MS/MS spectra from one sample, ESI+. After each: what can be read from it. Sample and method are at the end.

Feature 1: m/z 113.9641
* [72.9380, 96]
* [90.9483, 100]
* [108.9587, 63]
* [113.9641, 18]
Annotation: Likely iron adduct ion: FeC2H4NO+. tR 11.8 min.

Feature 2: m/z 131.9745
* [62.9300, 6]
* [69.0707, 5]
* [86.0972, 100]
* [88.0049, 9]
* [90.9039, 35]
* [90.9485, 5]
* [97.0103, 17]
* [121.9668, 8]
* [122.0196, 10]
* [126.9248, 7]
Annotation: Likely inorganic or metal-containing ion. A better scan would help confirm this. tR 12.0 min.

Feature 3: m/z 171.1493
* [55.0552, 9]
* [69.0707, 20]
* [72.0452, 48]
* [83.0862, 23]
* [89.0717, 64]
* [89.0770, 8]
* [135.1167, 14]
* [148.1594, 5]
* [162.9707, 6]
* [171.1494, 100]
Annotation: [M+H]+ of C9H18N2O; best candidate, uncertain: 3-Cyclohexyl-1,1-dimethylurea, CN(C)C(=O)NC1CCCCC1. tR 11.5 min.
Peak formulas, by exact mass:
171.1494: C9H19N2O+ (precursor)
89.0717: C3H9N2O+ (C6H10 lost)
83.0862: C6H11+ (C3H8N2O lost)
72.0452: C3H6NO+ (C6H13N lost)
69.0707: C5H9+
55.0552: C4H7+
Possible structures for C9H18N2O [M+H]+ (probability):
3-Cyclohexyl-1,1-dimethylurea, CN(C)C(=O)NC1CCCCC1: 0.60
none of these: 0.40

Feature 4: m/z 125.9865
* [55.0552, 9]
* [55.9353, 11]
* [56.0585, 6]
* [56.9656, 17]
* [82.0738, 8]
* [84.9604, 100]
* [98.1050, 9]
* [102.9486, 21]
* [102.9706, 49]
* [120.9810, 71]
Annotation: Likely inorganic or metal-containing ion. tR 11.4 min.

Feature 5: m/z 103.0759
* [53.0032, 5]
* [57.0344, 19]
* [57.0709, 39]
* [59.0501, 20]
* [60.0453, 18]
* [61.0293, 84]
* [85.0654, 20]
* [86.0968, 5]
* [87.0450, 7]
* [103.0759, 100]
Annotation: C5H11O2+; most likely C5H10O2 as [M+H]+. No structure assigned. tR 11.7 min.
Peak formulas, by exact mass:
103.0759: C5H11O2+ (precursor)
87.0450: C4H7O2+ (CH4 lost)
85.0654: C5H9O+ (H2O lost)
61.0293: C2H5O2+ (C3H6 lost)
59.0501: C3H7O+ (C2H4O lost)
57.0709: C4H9+ (CH2O2 lost)
57.0344: C3H5O+ (C2H6O lost)
Possible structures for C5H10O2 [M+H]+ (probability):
2,4-dimethyloxetan-2-ol, CC1CC(C)(O)O1: 0.09
Isopropyl acetate, CC(=O)OC(C)C: 0.03
none of these: 0.88

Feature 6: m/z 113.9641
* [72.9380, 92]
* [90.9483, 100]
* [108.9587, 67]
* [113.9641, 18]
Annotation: Likely iron adduct ion: FeC2H4NO+. tR 11.2 min.

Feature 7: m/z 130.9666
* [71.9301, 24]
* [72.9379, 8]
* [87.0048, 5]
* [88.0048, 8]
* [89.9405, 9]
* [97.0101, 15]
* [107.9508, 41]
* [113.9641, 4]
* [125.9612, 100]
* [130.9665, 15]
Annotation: Likely inorganic or metal-containing ion. tR 11.3 min.

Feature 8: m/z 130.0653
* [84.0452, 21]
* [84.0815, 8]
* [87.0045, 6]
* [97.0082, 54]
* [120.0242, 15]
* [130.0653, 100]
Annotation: Ion formula C9H8N+; adduct and structure open. A better scan would help confirm this. tR 11.9 min.

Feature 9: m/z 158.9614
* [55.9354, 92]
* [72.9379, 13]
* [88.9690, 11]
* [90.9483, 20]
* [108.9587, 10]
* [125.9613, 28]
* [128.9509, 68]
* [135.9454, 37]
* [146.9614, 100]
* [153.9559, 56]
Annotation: Likely inorganic or metal-containing ion. tR 11.2 min.

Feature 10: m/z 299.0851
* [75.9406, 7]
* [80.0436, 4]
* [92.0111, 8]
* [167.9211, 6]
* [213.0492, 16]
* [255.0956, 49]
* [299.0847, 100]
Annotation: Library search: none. Tentative formulas, best first: C16H15N2O2S+ (53% of fragment height); C10H16N2NaO7+ (66% of fragment height). Neutral losses: CO2 to 255.0956. tR 11.2 min.

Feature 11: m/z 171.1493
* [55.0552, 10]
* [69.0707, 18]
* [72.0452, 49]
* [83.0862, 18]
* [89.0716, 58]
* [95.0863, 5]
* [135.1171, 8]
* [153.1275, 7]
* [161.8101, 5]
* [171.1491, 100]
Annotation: [M+H]+ of C9H18N2O; best candidate, uncertain: 3-Cyclohexyl-1,1-dimethylurea, CN(C)C(=O)NC1CCCCC1. tR 12.0 min.
Peak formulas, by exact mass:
171.1491: C9H19N2O+ (precursor)
95.0863: C7H11+ (C2H8N2O lost)
89.0716: C3H9N2O+ (C6H10 lost)
83.0862: C6H11+ (C3H8N2O lost)
72.0452: C3H6NO+ (C6H13N lost)
69.0707: C5H9+
55.0552: C4H7+
Possible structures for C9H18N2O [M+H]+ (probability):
3-Cyclohexyl-1,1-dimethylurea, CN(C)C(=O)NC1CCCCC1: 0.60
none of these: 0.40

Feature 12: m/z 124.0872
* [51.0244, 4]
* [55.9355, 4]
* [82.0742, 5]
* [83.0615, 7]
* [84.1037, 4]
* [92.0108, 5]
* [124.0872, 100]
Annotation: Tentative composition C6H10N3+. A better scan would help confirm this. tR 11.4 min.

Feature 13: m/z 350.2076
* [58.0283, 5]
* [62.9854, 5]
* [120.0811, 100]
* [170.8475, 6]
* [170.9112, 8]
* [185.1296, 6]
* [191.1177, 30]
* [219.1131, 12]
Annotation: [M+H]+ of C18H27N3O4; a weak lead is Ala-Phe-Ile, CCC(C)C(NC(=O)C(Cc1ccccc1)NC(=O)C(C)N)C(=O)O or something close to it. tR 11.7 min.
Peak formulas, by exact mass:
219.1131: C12H15N2O2+
185.1296: C9H17N2O2+
120.0811: C8H10N+
58.0283: C2H4NO+
Possible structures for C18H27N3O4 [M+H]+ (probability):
Ala-Phe-Leu, CC(C)CC(NC(=O)C(Cc1ccccc1)NC(=O)C(C)N)C(=O)O: 0.16
Ala-Phe-Ile, CCC(C)C(NC(=O)C(Cc1ccccc1)NC(=O)C(C)N)C(=O)O: 0.12
none of these: 0.72

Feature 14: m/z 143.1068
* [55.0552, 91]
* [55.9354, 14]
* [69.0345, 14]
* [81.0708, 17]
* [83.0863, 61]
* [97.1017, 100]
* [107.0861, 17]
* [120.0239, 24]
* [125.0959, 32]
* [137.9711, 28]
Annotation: [M+H]+ of C8H14O2; best candidate, uncertain: gamma-Octanolactone, CCCCC1CCC(=O)O1. tR 11.9 min.
Peak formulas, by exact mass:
125.0959: C8H13O+ (H2O lost)
107.0861: C8H11+ (2 H2O lost)
97.1017: C7H13+ (CH2O2 lost)
83.0863: C6H11+ (C2H4O2 lost)
81.0708: C6H9+ (C2H6O2 lost)
69.0345: C4H5O+ (C4H10O lost)
55.0552: C4H7+ (C4H8O2 lost)
Possible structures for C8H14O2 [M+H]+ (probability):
gamma-Octanolactone, CCCCC1CCC(=O)O1: 0.51
CCCC1CCCC(=O)O1: 0.17
none of these: 0.32

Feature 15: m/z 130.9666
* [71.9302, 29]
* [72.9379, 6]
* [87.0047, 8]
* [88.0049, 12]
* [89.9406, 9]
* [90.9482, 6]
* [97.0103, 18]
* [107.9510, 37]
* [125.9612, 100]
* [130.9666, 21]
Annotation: Likely inorganic or metal-containing ion. tR 11.7 min.

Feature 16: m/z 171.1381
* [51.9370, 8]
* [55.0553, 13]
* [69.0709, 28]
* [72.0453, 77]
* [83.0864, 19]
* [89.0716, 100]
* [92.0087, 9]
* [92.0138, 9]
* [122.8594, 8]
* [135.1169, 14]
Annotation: Tentative composition C10H19O2+. The call may need more than this one scan. tR 11.5 min.

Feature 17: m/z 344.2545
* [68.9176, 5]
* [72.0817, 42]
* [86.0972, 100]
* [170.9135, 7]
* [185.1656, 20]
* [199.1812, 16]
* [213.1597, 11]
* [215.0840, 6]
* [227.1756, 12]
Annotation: [M+H]+ of C17H33N3O4; a weak lead is Val-Leu-Ile, CCC(C)C(NC(=O)C(CC(C)C)NC(=O)C(N)C(C)C)C(=O)O or something close to it. Likely class: Polypeptides. tR 11.3 min.
Peak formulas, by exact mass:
227.1756: C12H23N2O2+
199.1812: C11H23N2O+
185.1656: C10H21N2O+
86.0972: C5H12N+
72.0817: C4H10N+
Possible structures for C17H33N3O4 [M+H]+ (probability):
Val-Ile-Ile, CCC(C)C(NC(=O)C(NC(=O)C(N)C(C)C)C(C)CC)C(=O)O: 0.06
Val-Ile-Leu, CCC(C)C(NC(=O)C(N)C(C)C)C(=O)NC(CC(C)C)C(=O)O: 0.04
Val-Leu-Ile, CCC(C)C(NC(=O)C(CC(C)C)NC(=O)C(N)C(C)C)C(=O)O: 0.03
none of these: 0.87

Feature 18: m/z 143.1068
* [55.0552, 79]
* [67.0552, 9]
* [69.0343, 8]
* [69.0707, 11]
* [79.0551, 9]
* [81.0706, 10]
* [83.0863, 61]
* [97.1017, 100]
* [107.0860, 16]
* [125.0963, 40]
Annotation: [M+H]+ of C8H14O2; best candidate, uncertain: gamma-Octanolactone, CCCCC1CCC(=O)O1. tR 11.3 min.
Peak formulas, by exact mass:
125.0963: C8H13O+ (H2O lost)
107.0860: C8H11+ (2 H2O lost)
97.1017: C7H13+ (CH2O2 lost)
83.0863: C6H11+ (C2H4O2 lost)
81.0706: C6H9+ (C2H6O2 lost)
79.0551: C6H7+ (C2H8O2 lost)
69.0707: C5H9+ (C3H6O2 lost)
69.0343: C4H5O+ (C4H10O lost)
67.0552: C5H7+ (C3H8O2 lost)
55.0552: C4H7+ (C4H8O2 lost)
Possible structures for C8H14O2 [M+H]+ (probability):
gamma-Octanolactone, CCCCC1CCC(=O)O1: 0.50
CCCC1CCCC(=O)O1: 0.17
none of these: 0.33

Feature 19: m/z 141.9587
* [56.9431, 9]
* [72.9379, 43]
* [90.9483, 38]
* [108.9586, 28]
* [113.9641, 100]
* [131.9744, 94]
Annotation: Likely inorganic or metal-containing ion. tR 11.8 min.

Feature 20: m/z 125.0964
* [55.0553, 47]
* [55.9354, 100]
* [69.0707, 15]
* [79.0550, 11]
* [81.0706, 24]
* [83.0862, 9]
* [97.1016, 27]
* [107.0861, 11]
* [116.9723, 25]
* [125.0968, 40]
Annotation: Ion formula C8H13O+; adduct and structure open. tR 11.6 min.
Peak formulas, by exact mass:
125.0968: C8H13O+ (precursor)
107.0861: C8H11+ (H2O lost)
97.1016: C7H13+ (CO lost)
83.0862: C6H11+ (C2H2O lost)
81.0706: C6H9+ (C2H4O lost)
79.0550: C6H7+ (C2H6O lost)
69.0707: C5H9+ (C3H4O lost)
55.0553: C4H7+ (C4H6O lost)

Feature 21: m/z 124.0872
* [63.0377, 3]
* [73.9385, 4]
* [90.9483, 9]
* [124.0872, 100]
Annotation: Tentative composition C6H10N3+. A better scan would help confirm this. tR 11.8 min.

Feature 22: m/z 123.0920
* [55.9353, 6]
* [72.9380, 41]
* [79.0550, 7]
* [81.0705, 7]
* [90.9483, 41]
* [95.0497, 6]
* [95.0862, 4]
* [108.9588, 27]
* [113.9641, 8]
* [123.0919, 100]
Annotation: Tentative composition C7H11N2+. The call may need more than this one scan. Some main peaks are unassigned, so the spectrum may be mixed. tR 12.0 min.

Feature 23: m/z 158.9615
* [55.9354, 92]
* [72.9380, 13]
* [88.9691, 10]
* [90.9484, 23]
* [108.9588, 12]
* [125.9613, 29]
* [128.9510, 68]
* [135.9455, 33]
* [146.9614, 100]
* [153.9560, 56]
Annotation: Likely inorganic or metal-containing ion. tR 12.0 min.

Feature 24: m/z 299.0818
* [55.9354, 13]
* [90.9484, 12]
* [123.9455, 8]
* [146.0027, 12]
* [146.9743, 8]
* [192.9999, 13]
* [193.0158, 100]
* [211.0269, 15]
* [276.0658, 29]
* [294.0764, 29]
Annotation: Likely iron adduct ion: FeC12H21NO4+. tR 11.7 min.

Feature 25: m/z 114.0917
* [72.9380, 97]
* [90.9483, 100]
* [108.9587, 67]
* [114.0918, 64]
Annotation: Tentative composition C6H12NO+. Some main peaks are unassigned, so the spectrum may be mixed. tR 11.4 min.

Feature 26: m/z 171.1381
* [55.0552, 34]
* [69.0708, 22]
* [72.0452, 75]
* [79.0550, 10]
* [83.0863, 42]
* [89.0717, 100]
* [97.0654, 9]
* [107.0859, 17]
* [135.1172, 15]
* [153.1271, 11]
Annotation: C10H19O2+; most likely C10H18O2 as [M+H]+. No structure assigned. tR 11.2 min.

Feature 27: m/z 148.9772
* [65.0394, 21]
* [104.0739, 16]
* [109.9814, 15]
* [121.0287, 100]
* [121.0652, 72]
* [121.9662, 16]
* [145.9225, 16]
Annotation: Likely inorganic or metal-containing ion. A better scan would help confirm this. tR 11.3 min.

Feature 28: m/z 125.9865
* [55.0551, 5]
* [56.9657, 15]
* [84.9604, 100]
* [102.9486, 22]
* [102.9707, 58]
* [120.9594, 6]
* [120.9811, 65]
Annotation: Likely inorganic or metal-containing ion. tR 11.9 min.

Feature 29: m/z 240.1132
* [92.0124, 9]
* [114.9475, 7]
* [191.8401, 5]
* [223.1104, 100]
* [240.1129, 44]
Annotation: Tentative composition C14H14N3O+. tR 11.6 min.

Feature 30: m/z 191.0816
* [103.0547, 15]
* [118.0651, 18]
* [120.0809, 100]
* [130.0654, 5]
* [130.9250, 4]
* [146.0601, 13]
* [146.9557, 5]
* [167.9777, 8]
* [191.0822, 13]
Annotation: C10H11N2O2+; most likely C10H10N2O2 as [M+H]+. No structure assigned. tR 11.6 min.
Peak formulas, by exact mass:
191.0822: C10H11N2O2+ (precursor)
146.0601: C9H8NO+ (CH3NO lost)
130.0654: C9H8N+ (CH3NO2 lost)
120.0809: C8H10N+ (C2HNO2 lost)
118.0651: C8H8N+ (C2H3NO2 lost)
103.0547: C8H7+ (C2H4N2O2 lost)
Possible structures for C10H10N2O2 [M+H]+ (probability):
5-benzylhydantoin, O=C1NC(=O)C(Cc2ccccc2)N1: 0.36
none of these: 0.64

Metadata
Instrument: Q Exactive
Study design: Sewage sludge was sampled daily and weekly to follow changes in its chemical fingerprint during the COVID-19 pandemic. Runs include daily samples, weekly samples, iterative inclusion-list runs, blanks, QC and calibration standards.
Method: iterative inclusion list acquisition
Material: sewage sludge
Dataset: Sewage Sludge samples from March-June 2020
